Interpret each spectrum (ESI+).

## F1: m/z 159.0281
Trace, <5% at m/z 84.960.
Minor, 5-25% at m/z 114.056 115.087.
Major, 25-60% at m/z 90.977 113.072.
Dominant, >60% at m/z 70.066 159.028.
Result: Unassigned. Eluted at 0.3 min.

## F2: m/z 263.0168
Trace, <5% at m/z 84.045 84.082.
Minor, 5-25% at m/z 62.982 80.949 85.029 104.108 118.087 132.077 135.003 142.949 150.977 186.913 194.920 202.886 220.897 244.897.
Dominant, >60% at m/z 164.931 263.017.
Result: Reads as inorganic or metal-containing ion. Eluted at 0.3 min.

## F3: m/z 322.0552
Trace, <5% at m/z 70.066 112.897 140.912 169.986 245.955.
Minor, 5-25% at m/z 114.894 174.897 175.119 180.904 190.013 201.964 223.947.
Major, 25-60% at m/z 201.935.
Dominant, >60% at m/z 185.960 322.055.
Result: Reads as inorganic or metal-containing ion. A better scan would help confirm this. Eluted at 0.3 min.

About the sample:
Sample origin: Mus musculus
Mass spectrometer: Q Exactive Plus
Preparation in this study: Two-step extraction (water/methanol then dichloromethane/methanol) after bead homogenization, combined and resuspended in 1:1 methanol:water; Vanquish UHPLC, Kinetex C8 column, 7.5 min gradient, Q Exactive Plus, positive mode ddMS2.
Material: lung tissue
Health: influenza
Treatment: influenza A virus infection
Latitude and longitude as deposited: 35.19 N, 97.44 W
Extract: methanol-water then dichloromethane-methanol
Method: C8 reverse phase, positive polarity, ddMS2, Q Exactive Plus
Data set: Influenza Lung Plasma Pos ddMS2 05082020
